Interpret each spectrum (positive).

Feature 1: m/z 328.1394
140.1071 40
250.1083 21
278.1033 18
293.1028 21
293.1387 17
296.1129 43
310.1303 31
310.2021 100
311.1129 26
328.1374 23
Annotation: Precursor loses NH3 to 311.1129, CH4O to 296.1129, H2O + NH3 to 293.1028. Likely formula C15H21NO7 ([M+H]+, ion C15H22NO7+). Confidence 0.88. Elutes at 4.3 min.

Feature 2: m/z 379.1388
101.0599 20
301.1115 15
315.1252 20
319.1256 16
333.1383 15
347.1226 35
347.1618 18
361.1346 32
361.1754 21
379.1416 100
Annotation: Small ions: 101.0599 C5H9O2+. No formula scored well. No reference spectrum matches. Elutes at 4.2 min.

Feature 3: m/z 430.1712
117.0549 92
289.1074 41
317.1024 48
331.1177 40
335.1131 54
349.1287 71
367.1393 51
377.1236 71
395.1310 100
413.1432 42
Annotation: Fragment formulas: 377.1236 C19H21O8+, 349.1287 C18H21O7+, 117.0549 C5H9O3+. Likely formula C19H24O10 ([M+NH4]+, ion C19H28NO10+). Confidence 0.95. Elutes at 4.5 min.

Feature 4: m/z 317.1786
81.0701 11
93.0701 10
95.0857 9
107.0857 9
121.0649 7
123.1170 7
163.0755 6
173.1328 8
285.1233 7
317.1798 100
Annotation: Small ions: 173.1328 C13H17+, 123.1170 C9H15+, 107.0857 C8H11+, 95.0857 C7H11+, 93.0701 C7H9+, 81.0701 C6H9+. Candidate ion formulas, none certain: C16H29O4S+ (86% of fragment height). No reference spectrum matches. Elutes at 4.5 min.

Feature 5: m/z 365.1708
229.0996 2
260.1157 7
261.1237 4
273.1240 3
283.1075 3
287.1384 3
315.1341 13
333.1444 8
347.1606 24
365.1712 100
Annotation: Precursor loses H2O to 347.1606, CH4O to 333.1444. Likely formula C18H24N2O6 ([M+H]+, ion C18H25N2O6+). Confidence 0.84. Elutes at 4.1 min.

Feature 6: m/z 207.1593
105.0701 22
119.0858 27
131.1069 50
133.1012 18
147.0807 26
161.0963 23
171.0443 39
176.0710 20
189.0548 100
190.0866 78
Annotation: Peaks explained: 131.1069 C7H15O2+, 119.0858 C9H11+, 105.0701 C8H9+. Likely formula C10H22O4 ([M+H]+, ion C10H23O4+). Much of the strong signal is not assigned to this ion. Elutes at 4.6 min.

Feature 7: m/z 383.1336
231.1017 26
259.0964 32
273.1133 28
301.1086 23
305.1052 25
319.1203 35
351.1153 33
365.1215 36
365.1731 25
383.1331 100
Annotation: Fragment formulas: 273.1133 C16H17O4+, 259.0964 C15H15O4+, 231.1017 C14H15O3+. Likely formula C18H22O9 ([M+H]+, ion C18H23O9+). Confidence 0.86. Elutes at 4.2 min.

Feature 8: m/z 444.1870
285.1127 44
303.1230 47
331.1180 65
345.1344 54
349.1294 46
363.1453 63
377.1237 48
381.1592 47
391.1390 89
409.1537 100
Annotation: The ion is C20H30NO10+. Confidence 0.97. Elutes at 4.6 min.

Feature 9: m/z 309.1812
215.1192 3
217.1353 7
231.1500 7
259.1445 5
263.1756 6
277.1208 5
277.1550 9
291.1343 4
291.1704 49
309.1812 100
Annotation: Precursor loses H2O to 291.1704, CH4O to 277.1550, CH2O2 to 263.1756. Ion formula probably C16H25N2O4+. Confidence 0.84. Elutes at 4.1 min.

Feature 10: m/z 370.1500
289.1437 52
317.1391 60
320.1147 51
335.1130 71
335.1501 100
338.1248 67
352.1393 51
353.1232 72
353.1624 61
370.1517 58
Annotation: Precursor loses NH3 to 353.1232, H2O to 352.1393, CH4O to 338.1248, H2O + NH3 to 335.1130. Fragments: 353.1232 C17H21O8+, 338.1248 C16H20NO7+, 335.1130 C17H19O7+. The ion is C17H24NO8+. Elutes at 4.7 min.

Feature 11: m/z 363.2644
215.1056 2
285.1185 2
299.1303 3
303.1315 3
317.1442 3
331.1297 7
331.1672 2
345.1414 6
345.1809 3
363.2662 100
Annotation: No formula scored well. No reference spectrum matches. Elutes at 4.3 min.

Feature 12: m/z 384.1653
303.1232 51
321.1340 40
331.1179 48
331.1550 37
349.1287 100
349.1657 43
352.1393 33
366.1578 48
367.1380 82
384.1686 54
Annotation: Precursor loses NH3 to 367.1380, CH4O to 352.1393, H2O + NH3 to 349.1287. No formula scored well. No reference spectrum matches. Elutes at 4.5 min.

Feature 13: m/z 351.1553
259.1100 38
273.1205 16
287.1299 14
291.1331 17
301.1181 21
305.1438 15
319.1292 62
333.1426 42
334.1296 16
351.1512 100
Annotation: Precursor loses NH3 to 334.1296, CH4O to 319.1292. No formula scored well. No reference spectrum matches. Elutes at 4.2 min.

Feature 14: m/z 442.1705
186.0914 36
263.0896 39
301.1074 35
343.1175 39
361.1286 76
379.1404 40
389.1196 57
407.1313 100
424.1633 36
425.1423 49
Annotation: Ion formula probably C20H28NO10+. Confidence 0.51. Elutes at 4.3 min.

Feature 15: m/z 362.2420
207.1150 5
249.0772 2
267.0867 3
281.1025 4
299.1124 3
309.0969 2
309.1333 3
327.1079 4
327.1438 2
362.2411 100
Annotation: The ion is C18H33N3NaO3+. This ion alone may not settle the call. Elutes at 4.1 min.

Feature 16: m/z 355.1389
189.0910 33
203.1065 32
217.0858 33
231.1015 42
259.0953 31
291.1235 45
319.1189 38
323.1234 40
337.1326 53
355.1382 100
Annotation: Precursor loses 2 H2O to 319.1189, CH2O2 + H2O to 291.1235. Likely formula C17H22O8 ([M+H]+, ion C17H23O8+). Confidence 0.93. Elutes at 4.3 min.

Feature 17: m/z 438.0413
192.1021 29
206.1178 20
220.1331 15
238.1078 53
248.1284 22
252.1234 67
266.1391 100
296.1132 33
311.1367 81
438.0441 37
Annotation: No formula scored well. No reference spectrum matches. Elutes at 4.4 min.

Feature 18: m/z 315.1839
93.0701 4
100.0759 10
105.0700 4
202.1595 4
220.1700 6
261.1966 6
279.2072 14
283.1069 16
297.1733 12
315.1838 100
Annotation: Precursor loses H2O to 297.1733, HCl to 279.2072. Small ions: 105.0700 C8H9+, 100.0759 C5H10NO+, 93.0701 C7H9+. No formula scored well. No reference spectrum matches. Elutes at 4.3 min.

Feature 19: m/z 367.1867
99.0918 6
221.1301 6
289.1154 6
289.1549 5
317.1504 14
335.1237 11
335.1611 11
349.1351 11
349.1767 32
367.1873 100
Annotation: Precursor loses H2O to 349.1767, CH4O to 335.1611. Assigned ions: 349.1767 C18H25N2O5+, 335.1611 C17H23N2O5+, 317.1504 C17H21N2O4+, 99.0918 C5H11N2+. Ion formula probably C18H27N2O6+. Confidence 0.80. Elutes at 4.0 min.

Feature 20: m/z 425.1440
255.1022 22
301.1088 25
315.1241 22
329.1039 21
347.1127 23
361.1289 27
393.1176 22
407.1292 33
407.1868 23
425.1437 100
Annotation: Precursor loses CH4O to 393.1176, CH2O2 + H2O to 361.1289. Fragments: 393.1176 C19H21O9+, 361.1289 C19H21O7+, 347.1127 C18H19O7+, 315.1241 C18H19O5+, 255.1022 C16H15O3+. Likely formula C20H24O10 ([M+H]+, ion C20H25O10+). Confidence 0.85. Elutes at 4.5 min.

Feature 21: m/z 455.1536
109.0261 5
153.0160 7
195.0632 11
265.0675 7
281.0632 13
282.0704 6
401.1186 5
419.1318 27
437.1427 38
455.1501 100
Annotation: Precursor loses H2O to 437.1427, 2 H2O to 419.1318. Candidate ion formulas, none certain: C20H22F3N4O5+ (89% of fragment height). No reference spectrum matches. Elutes at 4.2 min.

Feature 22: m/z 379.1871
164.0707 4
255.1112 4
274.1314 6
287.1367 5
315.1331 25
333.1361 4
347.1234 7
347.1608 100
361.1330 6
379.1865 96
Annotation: Precursor loses CH4O to 347.1608. Candidate ion formulas, none certain: C19H27N2O6+ (49% of fragment height). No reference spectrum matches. Elutes at 4.6 min.

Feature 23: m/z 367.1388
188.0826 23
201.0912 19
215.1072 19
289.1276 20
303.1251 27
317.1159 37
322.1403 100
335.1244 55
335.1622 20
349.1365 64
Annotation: No formula scored well. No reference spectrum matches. Elutes at 4.3 min.

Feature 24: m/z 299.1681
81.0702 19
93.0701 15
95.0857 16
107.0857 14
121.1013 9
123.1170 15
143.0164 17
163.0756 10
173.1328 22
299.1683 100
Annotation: Ion formula probably C16H27O3S+. This scan alone may not settle the call. Confidence 0.74. Elutes at 4.6 min.

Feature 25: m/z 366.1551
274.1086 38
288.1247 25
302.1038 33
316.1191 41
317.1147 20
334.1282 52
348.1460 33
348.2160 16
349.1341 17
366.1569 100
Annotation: Precursor loses H2O to 348.1460, CH4O to 334.1282. Peaks explained: 334.1282 C17H20NO6+, 316.1191 C17H18NO5+. Likely formula C18H23NO7 ([M+H]+, ion C18H24NO7+). Elutes at 4.2 min.

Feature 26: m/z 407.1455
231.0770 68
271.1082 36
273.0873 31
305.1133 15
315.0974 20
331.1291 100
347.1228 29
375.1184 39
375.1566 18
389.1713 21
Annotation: Precursor loses CH4O to 375.1184. Candidate ion formulas, none certain: C19H23N2O8+ (71% of fragment height). The first would be C19H22N2O8 as [M+H]+. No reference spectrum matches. Elutes at 4.6 min.

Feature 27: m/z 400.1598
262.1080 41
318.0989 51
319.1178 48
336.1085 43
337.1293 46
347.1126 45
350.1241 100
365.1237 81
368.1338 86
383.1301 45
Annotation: Precursor loses CH4O to 368.1338, H2O + NH3 to 365.1237. Ion formula probably C18H26NO9+. Confidence 0.81. Elutes at 4.4 min.

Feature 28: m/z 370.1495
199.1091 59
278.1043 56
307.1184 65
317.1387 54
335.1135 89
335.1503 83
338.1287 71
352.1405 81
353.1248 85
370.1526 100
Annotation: Precursor loses H2O + NH3 to 335.1135. No formula scored well. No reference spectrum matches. Elutes at 4.2 min.

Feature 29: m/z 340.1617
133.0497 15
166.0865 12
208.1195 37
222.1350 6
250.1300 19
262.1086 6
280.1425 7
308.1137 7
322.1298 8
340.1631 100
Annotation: Precursor loses C5H8O4 to 208.1195. Small ions: 133.0497 C5H9O4+. No formula scored well. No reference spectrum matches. Elutes at 4.5 min.

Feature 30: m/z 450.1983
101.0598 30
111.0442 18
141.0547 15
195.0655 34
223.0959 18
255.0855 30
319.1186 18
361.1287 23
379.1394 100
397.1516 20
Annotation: Small ions: 141.0547 C7H9O3+, 111.0442 C6H7O2+, 101.0598 C5H9O2+. No formula scored well. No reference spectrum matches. Elutes at 4.2 min.

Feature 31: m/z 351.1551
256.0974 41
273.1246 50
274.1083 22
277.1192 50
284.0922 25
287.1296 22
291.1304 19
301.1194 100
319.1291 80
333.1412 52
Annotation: Precursor loses CH4O to 319.1291. No formula scored well. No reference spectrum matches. Elutes at 4.7 min.

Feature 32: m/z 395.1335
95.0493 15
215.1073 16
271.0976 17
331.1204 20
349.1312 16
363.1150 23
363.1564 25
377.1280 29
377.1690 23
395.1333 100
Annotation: Ion formula probably C19H23O9+. Elutes at 4.4 min.

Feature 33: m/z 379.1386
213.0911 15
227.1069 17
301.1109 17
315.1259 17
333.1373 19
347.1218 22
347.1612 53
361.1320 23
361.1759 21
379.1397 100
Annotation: Peaks explained: 227.1069 C15H15O2+, 213.0911 C14H13O2+. Ion formula probably C19H23O8+. Elutes at 4.7 min.

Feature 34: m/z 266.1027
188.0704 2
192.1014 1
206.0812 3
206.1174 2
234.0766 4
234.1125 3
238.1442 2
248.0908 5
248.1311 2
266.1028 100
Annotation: Precursor loses CH4O to 234.0766, C2H4O2 to 206.0812, C2H2O3 to 192.1014. Ion formula probably C13H16NO5+. Confidence 0.75. Elutes at 4.7 min.

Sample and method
Source given for the study: environmental samples
Acquired on: Q Exactive
Study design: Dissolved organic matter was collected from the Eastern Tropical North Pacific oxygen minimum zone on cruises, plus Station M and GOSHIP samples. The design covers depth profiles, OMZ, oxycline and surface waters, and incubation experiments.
Extract: solid phase extraction (PPL), methanol
Material: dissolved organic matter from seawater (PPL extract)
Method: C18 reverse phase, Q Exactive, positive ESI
Title: Lab ETNP 2017 and 2018
Keywords: DOM, marine metabolomes
MassIVE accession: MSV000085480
